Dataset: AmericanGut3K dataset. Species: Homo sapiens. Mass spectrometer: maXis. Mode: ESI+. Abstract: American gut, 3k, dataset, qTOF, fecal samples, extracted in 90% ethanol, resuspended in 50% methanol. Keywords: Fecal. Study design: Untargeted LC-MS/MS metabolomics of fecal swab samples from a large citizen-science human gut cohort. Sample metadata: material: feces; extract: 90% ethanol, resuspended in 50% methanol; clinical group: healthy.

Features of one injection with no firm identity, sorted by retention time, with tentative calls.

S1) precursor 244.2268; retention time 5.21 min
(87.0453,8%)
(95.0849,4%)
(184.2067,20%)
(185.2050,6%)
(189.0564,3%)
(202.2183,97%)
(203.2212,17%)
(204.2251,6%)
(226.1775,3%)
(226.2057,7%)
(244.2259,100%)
Composition C14H30NO2+; not identified further. A better scan would help confirm this.

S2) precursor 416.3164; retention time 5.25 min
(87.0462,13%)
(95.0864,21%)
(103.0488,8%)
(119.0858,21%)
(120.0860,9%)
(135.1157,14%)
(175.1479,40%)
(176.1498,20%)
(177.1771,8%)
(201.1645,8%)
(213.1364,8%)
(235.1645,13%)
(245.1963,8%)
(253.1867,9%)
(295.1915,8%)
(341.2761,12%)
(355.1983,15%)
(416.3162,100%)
Composition C26H42NO3+; not identified further.

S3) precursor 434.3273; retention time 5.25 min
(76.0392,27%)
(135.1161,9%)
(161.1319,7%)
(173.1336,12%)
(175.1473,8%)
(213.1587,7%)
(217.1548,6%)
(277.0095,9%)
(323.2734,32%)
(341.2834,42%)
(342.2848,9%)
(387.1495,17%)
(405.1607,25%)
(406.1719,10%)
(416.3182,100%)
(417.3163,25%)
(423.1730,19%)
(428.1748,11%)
Composition C26H44NO4+; not identified further. A better scan would help confirm this.

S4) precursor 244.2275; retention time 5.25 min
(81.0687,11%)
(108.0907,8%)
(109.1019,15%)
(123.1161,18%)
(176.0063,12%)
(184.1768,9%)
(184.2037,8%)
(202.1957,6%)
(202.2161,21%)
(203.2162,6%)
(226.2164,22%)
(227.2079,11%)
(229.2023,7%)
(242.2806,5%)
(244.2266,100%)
Likely formula C14H29NO2 ([M+H]+, ion C14H30NO2+). Estimated probability 0.72.
Assigned peaks: 244.2266: precursor; 226.2164: C14H28NO+ (loss of H2O); 202.2161: C12H28NO+ (loss of C2H2O); 123.1161: C9H15+; 109.1019: C8H13+; 81.0687: C6H9+
Chance of each structure for C14H29NO2 [M+H]+: 5% 3-dehydrotetradecasphinganine, CCCCCCCCCCCC(=O)C(N)CO; 5% Cyclohexylmethyl-2,3-dihydroxy-5-methyl-hexylamide, CC(C)CC(O)C(O)C(N)CC1CCCCC1; 4% N-lauroylethanolamine, CCCCCCCCCCCC(=O)NCCO; 86% not listed

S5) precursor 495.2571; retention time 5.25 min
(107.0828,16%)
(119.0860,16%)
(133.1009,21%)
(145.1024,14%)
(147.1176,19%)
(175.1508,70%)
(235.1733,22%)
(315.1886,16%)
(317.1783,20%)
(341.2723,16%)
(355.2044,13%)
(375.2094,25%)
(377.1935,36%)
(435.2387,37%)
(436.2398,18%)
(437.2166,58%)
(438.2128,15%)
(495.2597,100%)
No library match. No confident formula. Small ions: 147.1176 C11H15+, 119.0860 C9H11+.

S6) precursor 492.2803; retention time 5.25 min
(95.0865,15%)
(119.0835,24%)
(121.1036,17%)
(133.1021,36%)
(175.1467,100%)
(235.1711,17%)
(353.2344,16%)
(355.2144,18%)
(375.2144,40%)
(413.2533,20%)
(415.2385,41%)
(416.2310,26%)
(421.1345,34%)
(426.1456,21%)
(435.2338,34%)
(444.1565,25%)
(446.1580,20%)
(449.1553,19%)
Composition C23H42NO10+; not identified further. A better scan would help confirm this.

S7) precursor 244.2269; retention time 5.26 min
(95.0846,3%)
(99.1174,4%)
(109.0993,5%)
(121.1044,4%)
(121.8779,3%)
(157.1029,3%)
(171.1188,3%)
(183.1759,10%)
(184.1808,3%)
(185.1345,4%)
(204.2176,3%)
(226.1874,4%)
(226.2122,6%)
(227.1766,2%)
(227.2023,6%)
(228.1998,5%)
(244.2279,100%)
Composition C14H30NO2+; not identified further.

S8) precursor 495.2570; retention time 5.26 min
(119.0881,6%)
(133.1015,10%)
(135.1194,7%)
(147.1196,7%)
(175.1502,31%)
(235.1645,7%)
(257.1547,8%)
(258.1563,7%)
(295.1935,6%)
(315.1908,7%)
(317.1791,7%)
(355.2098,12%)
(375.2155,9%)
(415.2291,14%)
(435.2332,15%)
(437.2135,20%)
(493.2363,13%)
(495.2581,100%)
Ion formula probably C24H40NaO9+. A better scan would help confirm this.

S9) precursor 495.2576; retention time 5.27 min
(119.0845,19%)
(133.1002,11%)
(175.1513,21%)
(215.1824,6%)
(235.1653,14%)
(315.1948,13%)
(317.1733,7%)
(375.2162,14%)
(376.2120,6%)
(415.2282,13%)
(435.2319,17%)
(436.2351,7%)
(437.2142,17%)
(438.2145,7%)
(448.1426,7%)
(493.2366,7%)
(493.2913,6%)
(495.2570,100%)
Ion formula probably C24H40NaO9+. A better scan would help confirm this. Estimated probability 0.79.
Assigned peaks: 495.2570: precursor; 435.2319: C22H36NaO7+ (loss of C2H4O2); 415.2282: C19H36NaO8+ (loss of C5H4O); 375.2162: C22H31O5+; 317.1733: C17H26NaO4+; 235.1653: C13H24NaO2+; 119.0845: C9H11+

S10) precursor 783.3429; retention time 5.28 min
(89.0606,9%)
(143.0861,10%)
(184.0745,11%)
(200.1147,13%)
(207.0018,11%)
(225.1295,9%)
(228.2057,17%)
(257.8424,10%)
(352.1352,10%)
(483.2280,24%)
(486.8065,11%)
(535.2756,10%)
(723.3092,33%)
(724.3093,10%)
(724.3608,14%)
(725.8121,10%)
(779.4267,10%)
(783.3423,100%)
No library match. No confident formula. Small ions: 143.0861 C11H11+.

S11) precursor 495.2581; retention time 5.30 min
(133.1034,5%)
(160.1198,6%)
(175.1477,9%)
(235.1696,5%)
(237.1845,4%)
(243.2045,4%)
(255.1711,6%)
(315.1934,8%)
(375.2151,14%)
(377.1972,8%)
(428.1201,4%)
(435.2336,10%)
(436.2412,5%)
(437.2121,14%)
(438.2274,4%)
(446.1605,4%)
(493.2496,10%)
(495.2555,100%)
Ion formula probably C24H40NaO9+. A better scan would help confirm this. Estimated probability 0.77.
Assigned peaks: 437.2121: C21H34NaO8+ (loss of C3H6O); 436.2412: C22H37NaO7+•; 435.2336: C22H36NaO7+ (loss of C2H4O2); 377.1972: C21H29O6+; 315.1934: C18H28NaO3+; 255.1711: C16H24NaO+; 237.1845: C15H25O2+; 235.1696: C15H23O2+; 175.1477: C13H19+

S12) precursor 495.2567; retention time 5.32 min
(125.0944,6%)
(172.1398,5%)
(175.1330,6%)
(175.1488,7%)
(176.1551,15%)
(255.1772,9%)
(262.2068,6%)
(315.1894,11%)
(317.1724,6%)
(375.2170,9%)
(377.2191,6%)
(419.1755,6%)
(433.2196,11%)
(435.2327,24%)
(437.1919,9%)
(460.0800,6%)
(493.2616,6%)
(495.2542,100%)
Ion formula probably C24H40NaO9+. A better scan would help confirm this.

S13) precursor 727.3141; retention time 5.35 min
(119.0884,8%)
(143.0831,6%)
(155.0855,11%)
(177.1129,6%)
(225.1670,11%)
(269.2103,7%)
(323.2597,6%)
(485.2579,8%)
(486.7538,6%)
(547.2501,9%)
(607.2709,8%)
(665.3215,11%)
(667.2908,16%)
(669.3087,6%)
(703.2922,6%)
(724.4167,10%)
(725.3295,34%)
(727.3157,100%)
Ion formula probably C33H52NaO16+. Another ion of the same compound would help confirm this.

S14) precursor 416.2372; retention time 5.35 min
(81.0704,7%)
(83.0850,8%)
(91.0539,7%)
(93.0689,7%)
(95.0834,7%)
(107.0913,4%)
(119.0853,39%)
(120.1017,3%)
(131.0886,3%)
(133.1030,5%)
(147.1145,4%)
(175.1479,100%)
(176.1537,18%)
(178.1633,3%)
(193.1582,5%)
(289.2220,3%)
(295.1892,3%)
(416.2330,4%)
Tentatively Cc1cc(C(C)(C)C)cc(C)c1CN1CCN(c2ccc(S(N)(=O)=O)cc2)CC1 (C23H33N3O2S, [M+H]+). Estimated probability 0.50.
Assigned peaks: 416.2330: precursor; 193.1582: C13H21O+; 175.1479: C13H19+; 119.0853: C9H11+; 93.0689: C7H9+; 91.0539: C7H7+; 83.0850: C6H11+; 81.0704: C6H9+
Chance of each structure for C23H33N3O2S [M+H]+: 50% Cc1cc(C(C)(C)C)cc(C)c1CN1CCN(c2ccc(S(N)(=O)=O)cc2)CC1; 50% not listed

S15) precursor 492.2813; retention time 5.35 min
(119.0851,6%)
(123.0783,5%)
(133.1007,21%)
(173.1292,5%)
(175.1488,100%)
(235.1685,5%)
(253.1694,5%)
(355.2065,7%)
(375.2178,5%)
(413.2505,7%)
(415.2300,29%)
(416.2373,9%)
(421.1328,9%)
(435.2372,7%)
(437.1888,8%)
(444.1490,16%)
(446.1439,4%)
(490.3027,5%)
Likely formula C23H38O10 ([M+NH4]+, ion C23H42NO10+). A better scan would help confirm this. Estimated probability 0.87.
Assigned peaks: 415.2300: C21H35O8+ (loss of C2H7NO2); 413.2505: C22H37O7+ (loss of CH5NO3); 375.2178: C22H31O5+; 235.1685: C15H23O2+; 175.1488: C13H19+; 119.0851: C9H11+

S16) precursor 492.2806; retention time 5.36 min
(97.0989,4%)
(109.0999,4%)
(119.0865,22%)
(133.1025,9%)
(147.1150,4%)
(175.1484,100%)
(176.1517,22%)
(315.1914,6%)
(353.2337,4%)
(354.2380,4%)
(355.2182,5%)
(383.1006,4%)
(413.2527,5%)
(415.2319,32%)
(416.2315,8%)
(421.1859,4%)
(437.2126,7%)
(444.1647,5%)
Likely formula C23H38O10 ([M+NH4]+, ion C23H42NO10+). A better scan would help confirm this. Estimated probability 0.87.
Assigned peaks: 415.2319: C21H35O8+ (loss of C2H7NO2); 413.2527: C22H37O7+ (loss of CH5NO3); 353.2337: C20H33O5+; 175.1484: C13H19+

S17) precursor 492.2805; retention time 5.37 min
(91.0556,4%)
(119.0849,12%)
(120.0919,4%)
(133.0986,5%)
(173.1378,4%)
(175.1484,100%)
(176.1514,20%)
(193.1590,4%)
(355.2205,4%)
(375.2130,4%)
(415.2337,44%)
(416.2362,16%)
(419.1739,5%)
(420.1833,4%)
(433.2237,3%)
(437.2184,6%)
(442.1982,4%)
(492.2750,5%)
Likely formula C23H38O10 ([M+NH4]+, ion C23H42NO10+). A better scan would help confirm this. Estimated probability 0.87.
Assigned peaks: 492.2750: precursor; 415.2337: C21H35O8+ (loss of C2H7NO2); 193.1590: C13H21O+; 175.1484: C13H19+; 119.0849: C9H11+

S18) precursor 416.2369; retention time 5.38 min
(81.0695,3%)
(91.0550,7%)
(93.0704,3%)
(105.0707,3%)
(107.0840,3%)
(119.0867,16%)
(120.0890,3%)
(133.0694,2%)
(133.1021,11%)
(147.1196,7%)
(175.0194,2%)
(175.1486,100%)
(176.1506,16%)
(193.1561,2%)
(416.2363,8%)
Tentatively Cc1cc(C(C)(C)C)cc(C)c1CN1CCN(c2ccc(S(N)(=O)=O)cc2)CC1 (C23H33N3O2S, [M+H]+). Estimated probability 0.52.
Assigned peaks: 416.2363: precursor; 175.1486: C13H19+; 147.1196: C8H19S+; 91.0550: C7H7+
Chance of each structure for C23H33N3O2S [M+H]+: 52% Cc1cc(C(C)(C)C)cc(C)c1CN1CCN(c2ccc(S(N)(=O)=O)cc2)CC1; 48% not listed

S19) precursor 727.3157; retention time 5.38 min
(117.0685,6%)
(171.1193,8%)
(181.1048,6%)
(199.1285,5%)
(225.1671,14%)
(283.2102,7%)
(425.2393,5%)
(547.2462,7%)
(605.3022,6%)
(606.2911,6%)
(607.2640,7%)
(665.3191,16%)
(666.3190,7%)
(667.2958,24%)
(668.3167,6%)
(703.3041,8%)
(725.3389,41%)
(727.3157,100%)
Ion formula probably C33H52NaO16+. Another ion of the same compound would help confirm this.

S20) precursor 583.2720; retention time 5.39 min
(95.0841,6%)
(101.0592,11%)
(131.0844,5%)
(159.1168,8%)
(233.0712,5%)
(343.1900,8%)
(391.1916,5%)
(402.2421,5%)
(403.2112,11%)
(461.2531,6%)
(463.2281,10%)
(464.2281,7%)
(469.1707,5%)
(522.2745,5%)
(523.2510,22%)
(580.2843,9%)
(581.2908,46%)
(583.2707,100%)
Ion formula probably C27H44NaO12+. A better scan would help confirm this.

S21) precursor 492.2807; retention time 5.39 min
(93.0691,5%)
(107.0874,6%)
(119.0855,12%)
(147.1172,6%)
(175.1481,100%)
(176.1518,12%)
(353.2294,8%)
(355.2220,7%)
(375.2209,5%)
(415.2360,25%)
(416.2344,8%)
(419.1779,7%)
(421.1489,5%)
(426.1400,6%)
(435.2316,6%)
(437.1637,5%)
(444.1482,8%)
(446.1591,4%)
Ion formula probably C23H42NO10+. Estimated probability 0.75.
Assigned peaks: 353.2294: C20H33O5+; 175.1481: C13H19+; 147.1172: C11H15+; 119.0855: C9H11+; 93.0691: C7H9+

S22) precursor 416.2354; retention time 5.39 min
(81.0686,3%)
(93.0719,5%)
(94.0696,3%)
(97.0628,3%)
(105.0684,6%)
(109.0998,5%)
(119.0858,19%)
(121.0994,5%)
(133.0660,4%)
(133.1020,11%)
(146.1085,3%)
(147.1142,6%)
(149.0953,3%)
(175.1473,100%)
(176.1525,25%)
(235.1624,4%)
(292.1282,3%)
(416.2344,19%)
Likely formula C23H33N3O2S ([M+H]+, ion C23H34N3O2S+). Estimated probability 0.74.
Assigned peaks: 416.2344: precursor; 175.1473: C13H19+; 119.0858: C9H11+
Chance of each structure for C23H33N3O2S [M+H]+: 53% Cc1cc(C(C)(C)C)cc(C)c1CN1CCN(c2ccc(S(N)(=O)=O)cc2)CC1; 47% not listed

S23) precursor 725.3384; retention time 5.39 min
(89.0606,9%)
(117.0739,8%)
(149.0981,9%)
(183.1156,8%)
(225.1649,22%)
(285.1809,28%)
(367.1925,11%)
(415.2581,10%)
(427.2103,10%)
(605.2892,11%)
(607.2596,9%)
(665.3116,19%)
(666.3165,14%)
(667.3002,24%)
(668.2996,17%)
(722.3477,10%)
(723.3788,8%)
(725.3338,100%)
Ion formula probably C34H54NaO15+. A better scan would help confirm this.

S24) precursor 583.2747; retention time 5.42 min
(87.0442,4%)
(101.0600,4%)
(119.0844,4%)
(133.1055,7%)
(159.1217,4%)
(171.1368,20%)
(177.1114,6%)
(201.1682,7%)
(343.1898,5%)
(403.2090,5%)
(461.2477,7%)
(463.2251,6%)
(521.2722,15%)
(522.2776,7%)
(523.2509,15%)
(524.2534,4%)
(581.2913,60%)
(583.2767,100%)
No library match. No confident formula. Precursor loses C2H4O2 to 523.2509. Small ions: 101.0600 C5H9O2+, 87.0442 C4H7O2+.

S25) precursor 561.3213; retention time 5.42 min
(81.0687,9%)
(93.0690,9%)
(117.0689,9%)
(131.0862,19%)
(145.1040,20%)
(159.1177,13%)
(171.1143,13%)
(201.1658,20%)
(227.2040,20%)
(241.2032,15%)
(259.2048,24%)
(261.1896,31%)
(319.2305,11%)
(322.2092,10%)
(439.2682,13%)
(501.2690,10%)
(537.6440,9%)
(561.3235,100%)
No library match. No confident formula. Small ions: 131.0862 C10H11+, 117.0689 C9H9+, 93.0690 C7H9+.
